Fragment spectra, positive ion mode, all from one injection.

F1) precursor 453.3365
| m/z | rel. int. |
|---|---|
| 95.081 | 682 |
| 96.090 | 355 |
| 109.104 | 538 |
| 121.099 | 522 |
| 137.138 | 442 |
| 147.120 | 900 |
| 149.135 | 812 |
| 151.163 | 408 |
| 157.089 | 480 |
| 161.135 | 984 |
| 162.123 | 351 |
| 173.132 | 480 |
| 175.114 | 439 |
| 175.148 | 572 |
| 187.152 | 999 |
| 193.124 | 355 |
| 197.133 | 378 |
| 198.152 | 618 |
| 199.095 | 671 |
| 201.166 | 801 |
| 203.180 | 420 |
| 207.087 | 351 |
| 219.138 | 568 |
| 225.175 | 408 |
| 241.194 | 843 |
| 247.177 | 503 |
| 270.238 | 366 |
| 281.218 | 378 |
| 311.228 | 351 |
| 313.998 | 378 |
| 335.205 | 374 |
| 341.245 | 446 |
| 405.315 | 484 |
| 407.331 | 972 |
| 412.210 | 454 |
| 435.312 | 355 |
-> Tentative composition C30H45O3+. Much of the strong signal is not assigned to this ion. RT 6.5 min.

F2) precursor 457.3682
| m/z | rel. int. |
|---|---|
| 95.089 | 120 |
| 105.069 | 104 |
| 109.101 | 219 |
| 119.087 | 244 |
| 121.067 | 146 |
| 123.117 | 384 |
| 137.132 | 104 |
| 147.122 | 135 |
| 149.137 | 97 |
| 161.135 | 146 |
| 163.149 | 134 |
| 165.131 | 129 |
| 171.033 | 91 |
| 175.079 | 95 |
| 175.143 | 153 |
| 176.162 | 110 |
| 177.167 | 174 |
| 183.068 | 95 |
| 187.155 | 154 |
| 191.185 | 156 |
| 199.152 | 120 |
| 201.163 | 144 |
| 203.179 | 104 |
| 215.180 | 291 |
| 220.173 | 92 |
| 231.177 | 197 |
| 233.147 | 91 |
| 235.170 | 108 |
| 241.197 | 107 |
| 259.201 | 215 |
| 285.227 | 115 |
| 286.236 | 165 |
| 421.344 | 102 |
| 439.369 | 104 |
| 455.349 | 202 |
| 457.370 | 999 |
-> Composition C30H49O3+; not identified further. RT 6.5 min.

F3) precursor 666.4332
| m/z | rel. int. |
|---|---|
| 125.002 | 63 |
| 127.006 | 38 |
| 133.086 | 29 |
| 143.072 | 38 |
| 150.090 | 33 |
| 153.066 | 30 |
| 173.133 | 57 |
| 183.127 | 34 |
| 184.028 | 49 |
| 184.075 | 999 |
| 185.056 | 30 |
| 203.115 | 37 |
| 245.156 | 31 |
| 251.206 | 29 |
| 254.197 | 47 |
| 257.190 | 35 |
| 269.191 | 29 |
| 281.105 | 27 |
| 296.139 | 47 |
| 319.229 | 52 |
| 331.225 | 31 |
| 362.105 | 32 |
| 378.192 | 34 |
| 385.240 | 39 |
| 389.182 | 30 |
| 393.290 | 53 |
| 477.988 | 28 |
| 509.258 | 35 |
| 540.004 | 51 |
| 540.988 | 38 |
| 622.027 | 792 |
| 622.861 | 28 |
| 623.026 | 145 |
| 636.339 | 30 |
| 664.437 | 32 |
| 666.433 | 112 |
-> Tentative composition C33H65NO10P+. Class: Glycerophospholipids. RT 6.6 min.
Peak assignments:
  m/z 173.133 C13H17+
  m/z 184.075 C12H10NO+
  m/z 296.139 C15H23NO3P+
  m/z 666.433 C33H65NO10P+ precursor

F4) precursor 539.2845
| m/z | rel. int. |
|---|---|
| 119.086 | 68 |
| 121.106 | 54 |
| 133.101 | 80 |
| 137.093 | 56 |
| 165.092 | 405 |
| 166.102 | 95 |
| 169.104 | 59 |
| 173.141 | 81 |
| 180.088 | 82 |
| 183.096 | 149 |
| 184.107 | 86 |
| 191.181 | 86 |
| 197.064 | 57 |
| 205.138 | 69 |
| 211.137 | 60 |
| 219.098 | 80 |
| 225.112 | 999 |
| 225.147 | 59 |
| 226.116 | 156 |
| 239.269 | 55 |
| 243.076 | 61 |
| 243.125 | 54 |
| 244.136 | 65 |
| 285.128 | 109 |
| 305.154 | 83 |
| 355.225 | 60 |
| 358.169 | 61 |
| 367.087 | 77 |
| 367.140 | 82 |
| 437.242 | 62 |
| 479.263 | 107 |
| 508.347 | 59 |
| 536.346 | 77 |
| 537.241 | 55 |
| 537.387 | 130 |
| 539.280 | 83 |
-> Mass differences fit C2H4O2 to 479.263. Small ions: 133.101 C10H13+, 119.086 C9H11+. RT 6.6 min.

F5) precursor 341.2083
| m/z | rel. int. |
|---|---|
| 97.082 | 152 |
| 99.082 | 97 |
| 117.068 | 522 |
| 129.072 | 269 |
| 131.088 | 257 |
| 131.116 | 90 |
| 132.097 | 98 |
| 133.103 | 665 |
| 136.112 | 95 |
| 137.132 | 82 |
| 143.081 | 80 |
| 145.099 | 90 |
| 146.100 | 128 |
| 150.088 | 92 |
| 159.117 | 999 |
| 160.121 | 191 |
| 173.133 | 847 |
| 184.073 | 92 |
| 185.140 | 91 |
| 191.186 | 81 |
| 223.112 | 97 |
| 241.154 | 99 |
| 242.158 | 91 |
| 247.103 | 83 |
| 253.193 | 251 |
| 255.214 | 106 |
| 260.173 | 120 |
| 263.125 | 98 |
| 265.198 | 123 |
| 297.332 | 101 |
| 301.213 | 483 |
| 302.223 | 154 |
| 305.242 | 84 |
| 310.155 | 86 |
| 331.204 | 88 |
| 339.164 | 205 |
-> Small ions: 173.133 C13H17+, 159.117 C12H15+, 137.132 C10H17+, 136.112 C9H14N+. RT 6.7 min.

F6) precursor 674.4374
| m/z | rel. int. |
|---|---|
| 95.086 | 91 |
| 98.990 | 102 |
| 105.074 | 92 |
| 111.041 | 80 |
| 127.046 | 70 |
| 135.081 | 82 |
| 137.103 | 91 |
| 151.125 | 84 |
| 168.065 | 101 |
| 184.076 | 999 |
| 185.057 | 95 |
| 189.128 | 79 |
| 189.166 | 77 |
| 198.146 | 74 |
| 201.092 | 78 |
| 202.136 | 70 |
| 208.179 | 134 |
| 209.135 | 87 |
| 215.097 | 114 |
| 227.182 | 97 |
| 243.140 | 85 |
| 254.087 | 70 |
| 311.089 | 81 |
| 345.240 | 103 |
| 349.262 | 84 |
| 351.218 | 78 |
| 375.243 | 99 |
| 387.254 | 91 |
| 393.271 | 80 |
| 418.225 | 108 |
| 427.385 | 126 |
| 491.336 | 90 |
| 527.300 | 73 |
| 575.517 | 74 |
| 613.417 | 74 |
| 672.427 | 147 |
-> Likely the lipid PS 29:1 (C35H66NO10P, [M+H-H2O]+). RT 6.7 min.
Peak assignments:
  m/z 95.086 C7H11+
  m/z 135.081 C9H11O+
  m/z 168.065 C8H10NO3+
  m/z 184.076 C12H10NO+
  m/z 185.057 C5H14O5P+
  m/z 189.128 C13H17O+
  m/z 201.092 C13H13O2+
  m/z 345.240 C22H33O3+
  m/z 491.336 C29H47O6+

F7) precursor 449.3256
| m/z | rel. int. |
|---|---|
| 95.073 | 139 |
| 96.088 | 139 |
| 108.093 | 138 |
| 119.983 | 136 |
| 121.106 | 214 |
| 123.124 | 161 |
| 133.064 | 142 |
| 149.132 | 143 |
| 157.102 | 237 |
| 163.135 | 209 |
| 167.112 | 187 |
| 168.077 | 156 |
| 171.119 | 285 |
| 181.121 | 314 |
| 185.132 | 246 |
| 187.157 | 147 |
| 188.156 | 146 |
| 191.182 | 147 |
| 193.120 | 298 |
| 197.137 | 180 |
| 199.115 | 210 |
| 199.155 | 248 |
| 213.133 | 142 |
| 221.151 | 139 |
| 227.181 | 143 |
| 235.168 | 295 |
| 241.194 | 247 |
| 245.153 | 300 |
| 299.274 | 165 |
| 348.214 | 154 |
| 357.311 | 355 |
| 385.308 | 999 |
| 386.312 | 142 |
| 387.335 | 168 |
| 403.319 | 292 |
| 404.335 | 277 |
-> Composition C27H45O5+; not identified further. Much of the strong signal is not assigned to this ion. RT 6.8 min.

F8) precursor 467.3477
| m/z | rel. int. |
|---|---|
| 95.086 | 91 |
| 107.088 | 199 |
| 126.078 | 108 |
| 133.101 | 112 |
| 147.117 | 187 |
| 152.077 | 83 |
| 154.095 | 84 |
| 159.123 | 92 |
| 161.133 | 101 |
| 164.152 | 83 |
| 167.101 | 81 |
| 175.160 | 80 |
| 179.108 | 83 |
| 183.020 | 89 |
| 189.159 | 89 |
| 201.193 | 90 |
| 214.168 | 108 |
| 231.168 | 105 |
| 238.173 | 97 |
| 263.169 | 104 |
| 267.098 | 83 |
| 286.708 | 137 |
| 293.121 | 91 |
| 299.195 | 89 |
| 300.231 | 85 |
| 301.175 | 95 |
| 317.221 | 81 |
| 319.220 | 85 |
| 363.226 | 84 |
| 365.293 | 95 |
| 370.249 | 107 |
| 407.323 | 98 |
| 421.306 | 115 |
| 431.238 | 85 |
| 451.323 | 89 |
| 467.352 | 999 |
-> Tentative composition C29H48NaO3+. This ion alone may not settle the call. RT 6.8 min.

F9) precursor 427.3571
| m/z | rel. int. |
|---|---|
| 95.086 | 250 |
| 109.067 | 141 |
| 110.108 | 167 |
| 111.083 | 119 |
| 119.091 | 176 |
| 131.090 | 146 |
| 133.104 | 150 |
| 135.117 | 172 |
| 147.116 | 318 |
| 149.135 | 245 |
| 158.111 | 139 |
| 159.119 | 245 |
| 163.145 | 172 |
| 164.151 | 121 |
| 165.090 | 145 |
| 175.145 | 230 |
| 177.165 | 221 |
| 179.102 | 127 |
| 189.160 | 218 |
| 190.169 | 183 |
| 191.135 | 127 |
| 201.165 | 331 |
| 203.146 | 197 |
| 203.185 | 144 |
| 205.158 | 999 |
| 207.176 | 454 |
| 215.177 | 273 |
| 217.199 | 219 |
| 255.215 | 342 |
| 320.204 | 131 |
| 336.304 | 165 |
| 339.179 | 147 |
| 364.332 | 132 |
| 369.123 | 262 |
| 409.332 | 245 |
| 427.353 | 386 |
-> Composition C29H47O2+; not identified further. Much of the strong signal is not assigned to this ion. RT 6.8 min.

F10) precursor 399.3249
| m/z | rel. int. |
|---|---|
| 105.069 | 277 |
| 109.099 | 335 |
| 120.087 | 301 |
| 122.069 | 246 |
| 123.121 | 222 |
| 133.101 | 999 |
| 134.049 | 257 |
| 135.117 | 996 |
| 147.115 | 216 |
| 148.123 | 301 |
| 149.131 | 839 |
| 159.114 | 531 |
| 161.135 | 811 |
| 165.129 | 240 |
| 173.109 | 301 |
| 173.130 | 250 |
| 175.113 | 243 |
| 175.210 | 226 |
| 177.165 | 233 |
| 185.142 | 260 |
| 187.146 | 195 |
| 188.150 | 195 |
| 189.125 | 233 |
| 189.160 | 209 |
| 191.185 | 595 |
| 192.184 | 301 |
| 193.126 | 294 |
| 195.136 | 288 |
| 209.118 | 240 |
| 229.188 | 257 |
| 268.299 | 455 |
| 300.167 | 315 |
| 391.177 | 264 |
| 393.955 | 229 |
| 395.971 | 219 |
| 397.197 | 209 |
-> Composition C27H43O2+; not identified further. RT 6.8 min.

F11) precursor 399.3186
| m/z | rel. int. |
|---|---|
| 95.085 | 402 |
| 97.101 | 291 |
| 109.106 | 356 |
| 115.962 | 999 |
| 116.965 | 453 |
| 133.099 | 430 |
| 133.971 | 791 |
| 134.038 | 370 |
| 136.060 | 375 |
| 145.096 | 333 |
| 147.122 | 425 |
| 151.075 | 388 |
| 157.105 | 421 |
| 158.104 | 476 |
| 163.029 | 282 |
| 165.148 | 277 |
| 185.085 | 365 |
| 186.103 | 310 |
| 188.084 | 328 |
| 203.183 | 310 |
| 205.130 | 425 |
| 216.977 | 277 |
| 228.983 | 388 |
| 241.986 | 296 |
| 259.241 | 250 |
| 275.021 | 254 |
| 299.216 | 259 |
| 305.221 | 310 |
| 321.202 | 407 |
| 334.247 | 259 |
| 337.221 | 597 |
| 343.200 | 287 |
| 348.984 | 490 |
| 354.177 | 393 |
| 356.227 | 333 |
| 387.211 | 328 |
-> Small ions: 145.096 C6H13N2O2+, 97.101 C7H13+. RT 6.9 min.

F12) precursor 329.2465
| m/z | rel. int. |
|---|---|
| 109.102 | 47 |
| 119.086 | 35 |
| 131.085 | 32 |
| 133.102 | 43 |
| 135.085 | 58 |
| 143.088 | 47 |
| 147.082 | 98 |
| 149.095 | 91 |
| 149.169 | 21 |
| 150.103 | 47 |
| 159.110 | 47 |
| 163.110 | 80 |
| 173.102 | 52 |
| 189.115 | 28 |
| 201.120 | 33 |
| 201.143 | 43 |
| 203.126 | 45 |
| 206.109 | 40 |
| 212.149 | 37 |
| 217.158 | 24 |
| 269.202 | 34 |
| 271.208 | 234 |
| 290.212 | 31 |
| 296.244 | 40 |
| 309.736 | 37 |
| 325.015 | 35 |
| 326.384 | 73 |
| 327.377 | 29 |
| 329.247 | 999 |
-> Tentative composition C22H33O2+. RT 6.9 min.

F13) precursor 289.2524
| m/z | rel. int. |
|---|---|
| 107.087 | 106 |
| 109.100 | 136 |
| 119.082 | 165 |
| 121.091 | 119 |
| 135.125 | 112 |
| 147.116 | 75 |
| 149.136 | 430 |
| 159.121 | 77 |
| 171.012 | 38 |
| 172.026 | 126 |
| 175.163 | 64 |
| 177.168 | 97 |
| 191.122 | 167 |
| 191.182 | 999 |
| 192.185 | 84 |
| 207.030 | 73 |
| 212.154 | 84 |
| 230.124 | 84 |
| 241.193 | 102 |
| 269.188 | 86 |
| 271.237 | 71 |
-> Tentative composition C20H33O+. Much of the strong signal is not assigned to this ion. RT 6.9 min.

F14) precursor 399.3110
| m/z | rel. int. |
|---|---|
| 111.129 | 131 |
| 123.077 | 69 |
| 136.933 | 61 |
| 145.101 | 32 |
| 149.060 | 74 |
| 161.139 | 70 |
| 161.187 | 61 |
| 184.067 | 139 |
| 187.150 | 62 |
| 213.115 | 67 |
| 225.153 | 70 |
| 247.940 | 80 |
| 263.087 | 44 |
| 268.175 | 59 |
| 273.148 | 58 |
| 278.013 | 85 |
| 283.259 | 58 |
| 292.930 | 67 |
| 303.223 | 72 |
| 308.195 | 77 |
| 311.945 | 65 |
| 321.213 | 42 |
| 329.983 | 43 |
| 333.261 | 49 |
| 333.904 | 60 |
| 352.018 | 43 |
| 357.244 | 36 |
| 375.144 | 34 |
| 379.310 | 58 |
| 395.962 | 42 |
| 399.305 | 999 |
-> Small ions: 161.139 C6H17N4O+, 145.101 C11H13+. RT 7.0 min.

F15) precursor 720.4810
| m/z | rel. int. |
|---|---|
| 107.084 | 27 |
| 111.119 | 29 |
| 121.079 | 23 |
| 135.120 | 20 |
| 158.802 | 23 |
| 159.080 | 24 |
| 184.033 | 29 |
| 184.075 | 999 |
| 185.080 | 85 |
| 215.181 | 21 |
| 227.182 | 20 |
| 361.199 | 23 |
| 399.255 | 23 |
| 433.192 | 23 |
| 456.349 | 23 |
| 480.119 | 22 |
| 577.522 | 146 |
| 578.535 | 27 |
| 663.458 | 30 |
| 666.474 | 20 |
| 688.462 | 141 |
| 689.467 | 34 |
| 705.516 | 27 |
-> A weak lead: PS 31:1, C37H70NO10P, [M+H]+. RT 7.0 min.
Peak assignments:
  m/z 184.075 C12H10NO+

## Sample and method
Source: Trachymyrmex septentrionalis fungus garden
Mass spectrometer: maXis
Run details: method: C18 UHPLC, maXis Q-TOF ESI; material: fungus garden; extract: DCM:MeOH 2:1
Title: 20180213 NSF FGA metadata MassIVE
MassIVE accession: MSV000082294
